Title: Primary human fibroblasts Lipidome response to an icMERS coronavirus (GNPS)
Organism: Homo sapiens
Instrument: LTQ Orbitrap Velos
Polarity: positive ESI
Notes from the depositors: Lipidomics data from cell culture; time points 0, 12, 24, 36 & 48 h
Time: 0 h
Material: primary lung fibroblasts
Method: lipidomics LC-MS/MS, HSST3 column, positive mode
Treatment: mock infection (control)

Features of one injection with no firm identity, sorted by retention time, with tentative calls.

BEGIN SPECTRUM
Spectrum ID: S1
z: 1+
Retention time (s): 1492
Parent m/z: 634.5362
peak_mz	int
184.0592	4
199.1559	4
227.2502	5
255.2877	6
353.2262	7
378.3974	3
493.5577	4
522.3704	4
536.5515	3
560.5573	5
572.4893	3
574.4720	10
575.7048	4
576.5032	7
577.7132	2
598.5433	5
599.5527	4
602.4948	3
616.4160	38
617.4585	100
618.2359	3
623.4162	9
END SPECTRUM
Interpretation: Ion formula probably C39H72NO5+. This scan alone may not settle the call. Some main peaks are unassigned, so the spectrum may be mixed.

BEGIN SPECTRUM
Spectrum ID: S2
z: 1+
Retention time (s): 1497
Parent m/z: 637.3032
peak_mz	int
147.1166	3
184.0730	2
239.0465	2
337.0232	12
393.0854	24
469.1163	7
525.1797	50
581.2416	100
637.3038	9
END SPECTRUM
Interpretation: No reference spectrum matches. Candidate ion formulas, none certain: C27H50NaO15+ (100% of fragment height). Neutral losses: C4H8 to 581.2416.

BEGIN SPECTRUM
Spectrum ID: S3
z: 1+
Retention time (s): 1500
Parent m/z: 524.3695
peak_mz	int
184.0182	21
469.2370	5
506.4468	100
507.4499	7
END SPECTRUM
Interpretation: Ion formula probably C26H55NO7P+. This scan alone may not settle the call. Some main peaks are unassigned, so the spectrum may be mixed.

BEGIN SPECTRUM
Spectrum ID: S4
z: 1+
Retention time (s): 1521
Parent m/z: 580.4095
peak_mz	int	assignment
149.0957	2
291.1934	11
356.2319	2
375.2505	8
376.2586	22	C21H34N3O3+
412.2950	14	C25H38N3O2+
440.2899	38	C26H38N3O3+
496.3519	100	C30H46N3O3+
524.3472	25	C31H46N3O4+
580.4094	24	C35H54N3O4+ precursor
END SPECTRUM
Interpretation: Ion formula probably C35H54N3O4+. (p = 0.61)

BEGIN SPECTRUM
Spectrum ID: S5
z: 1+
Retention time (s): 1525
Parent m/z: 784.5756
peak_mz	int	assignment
171.1375	98	C10H19O2+
184.0728	14	C9H12O4+•
199.1686	4	C12H23O2+
207.9974	4
227.1999	100	C14H27O2+
309.2781	7	C20H37O2+
END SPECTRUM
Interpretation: Likely CCCCCCCCCCCC(=O)OCCOCCOCCOCCOCCOCCOCCOCCOCCOCCOC(=O)CCCCCCC or a close isomer (C40H78O13, [M+NH4]+). (p = 0.72).
Candidates for C40H78O13 [M+NH4]+, with the chance of each: CCCCCCCCCCCC(=O)OCCOCCOCCOCCOCCOCCOCCOCCOCCOCCOC(=O)CCCCCCC 72% | CCCCCCCCCCCC(=O)OCCOCCOCCOCCOCCOCCOCCOCCOCCOCCOC(=O)C(CC)CCCC 5% | something else 23%

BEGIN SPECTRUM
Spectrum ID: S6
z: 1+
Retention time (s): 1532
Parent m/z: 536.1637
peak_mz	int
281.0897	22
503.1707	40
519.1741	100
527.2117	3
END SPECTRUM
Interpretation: Reads as siloxane background ion. This scan alone may not settle the call. (p = 0.93)

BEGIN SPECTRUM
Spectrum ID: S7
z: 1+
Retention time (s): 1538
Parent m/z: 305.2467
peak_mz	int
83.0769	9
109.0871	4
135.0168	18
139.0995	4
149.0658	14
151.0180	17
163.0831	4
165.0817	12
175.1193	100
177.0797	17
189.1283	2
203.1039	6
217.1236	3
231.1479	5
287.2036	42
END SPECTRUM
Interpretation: Ion formula C20H33O2+; adduct and structure open. This scan alone may not settle the call. Some main peaks are unassigned, so the spectrum may be mixed.

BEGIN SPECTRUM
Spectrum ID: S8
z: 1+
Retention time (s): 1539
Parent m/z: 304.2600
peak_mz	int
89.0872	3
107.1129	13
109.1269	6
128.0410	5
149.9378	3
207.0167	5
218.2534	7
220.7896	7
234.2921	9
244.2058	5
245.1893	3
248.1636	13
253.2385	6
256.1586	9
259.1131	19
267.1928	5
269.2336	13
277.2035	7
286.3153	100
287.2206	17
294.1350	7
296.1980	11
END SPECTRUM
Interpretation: Ion formula C18H35NNaO+; adduct and structure open. Another ion of the same compound would help confirm this. Some main peaks are unassigned, so the spectrum may be mixed.

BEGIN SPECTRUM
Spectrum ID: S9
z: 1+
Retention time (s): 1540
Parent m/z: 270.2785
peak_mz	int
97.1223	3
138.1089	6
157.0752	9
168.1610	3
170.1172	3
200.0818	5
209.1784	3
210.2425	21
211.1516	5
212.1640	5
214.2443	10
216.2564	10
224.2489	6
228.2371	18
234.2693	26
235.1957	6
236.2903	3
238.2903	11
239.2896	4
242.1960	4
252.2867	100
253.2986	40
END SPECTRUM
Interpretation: Ion formula probably C17H36NO+. This scan alone may not settle the call. Some main peaks are unassigned, so the spectrum may be mixed.

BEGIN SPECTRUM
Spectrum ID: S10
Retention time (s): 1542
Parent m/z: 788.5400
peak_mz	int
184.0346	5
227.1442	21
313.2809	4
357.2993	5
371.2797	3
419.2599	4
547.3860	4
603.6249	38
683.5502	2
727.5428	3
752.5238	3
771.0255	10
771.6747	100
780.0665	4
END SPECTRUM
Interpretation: Ion formula probably C42H79NO10P+. This scan alone may not settle the call. Some main peaks are unassigned, so the spectrum may be mixed.

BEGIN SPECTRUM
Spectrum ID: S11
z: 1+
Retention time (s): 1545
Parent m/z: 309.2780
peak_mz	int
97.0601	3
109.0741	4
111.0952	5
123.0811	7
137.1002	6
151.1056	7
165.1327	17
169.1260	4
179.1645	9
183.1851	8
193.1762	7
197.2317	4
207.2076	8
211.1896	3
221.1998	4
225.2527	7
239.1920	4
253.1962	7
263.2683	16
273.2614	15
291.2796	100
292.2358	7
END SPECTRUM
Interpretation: Ion formula probably C20H37O2+. Some main peaks are unassigned, so the spectrum may be mixed.

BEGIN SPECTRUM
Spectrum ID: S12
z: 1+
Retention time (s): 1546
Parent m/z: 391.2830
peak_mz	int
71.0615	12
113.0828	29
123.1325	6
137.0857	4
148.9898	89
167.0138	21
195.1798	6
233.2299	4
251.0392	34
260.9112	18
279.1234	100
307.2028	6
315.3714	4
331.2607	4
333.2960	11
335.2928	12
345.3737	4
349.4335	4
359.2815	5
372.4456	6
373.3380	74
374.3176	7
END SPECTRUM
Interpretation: Ion formula probably C24H39O4+. This scan alone may not settle the call. Some main peaks are unassigned, so the spectrum may be mixed.

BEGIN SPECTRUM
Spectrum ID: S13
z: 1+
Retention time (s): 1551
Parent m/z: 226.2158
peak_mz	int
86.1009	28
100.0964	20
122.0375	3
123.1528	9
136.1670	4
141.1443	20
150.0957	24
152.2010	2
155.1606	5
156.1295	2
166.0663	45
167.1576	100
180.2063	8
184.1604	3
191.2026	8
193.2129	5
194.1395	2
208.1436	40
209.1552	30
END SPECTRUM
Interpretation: Ion formula probably C14H28NO+. This scan alone may not settle the call. Some main peaks are unassigned, so the spectrum may be mixed.

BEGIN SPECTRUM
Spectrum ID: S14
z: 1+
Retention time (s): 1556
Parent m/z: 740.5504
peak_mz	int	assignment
171.1374	98	C10H19O2+
184.0727	2
199.1685	10	C12H23O2+
227.1998	100	C14H27O2+
309.2778	7	C20H37O2+
END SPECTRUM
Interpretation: Tentatively CCCCCCCCCCCC(=O)OCCOCCOCCOCCOCCOCCOCCOCCOCCOC(=O)CCCCCCC or a related isomer (C38H74O12, [M+NH4]+). Class: Glycerolipids. (p = 0.53).
Candidates for C38H74O12 [M+NH4]+, with the chance of each: CCCCCCCCCCCC(=O)OCCOCCOCCOCCOCCOCCOCCOCCOCCOC(=O)CCCCCCC 42% | CCCCCCCCCCCC(=O)OCCOCCOCCOCCOCCOCCOCCOCCOCCOC(=O)C(CC)CCCC 6% | something else 52%

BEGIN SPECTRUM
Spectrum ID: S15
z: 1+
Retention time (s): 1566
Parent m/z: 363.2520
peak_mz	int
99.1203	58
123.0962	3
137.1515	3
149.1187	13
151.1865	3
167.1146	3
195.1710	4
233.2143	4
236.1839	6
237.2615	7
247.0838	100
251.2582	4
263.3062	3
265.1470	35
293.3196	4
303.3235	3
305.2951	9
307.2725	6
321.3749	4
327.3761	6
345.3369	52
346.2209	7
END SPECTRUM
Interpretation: Ion formula C22H35O4+; adduct and structure open. This scan alone may not settle the call. Some main peaks are unassigned, so the spectrum may be mixed.
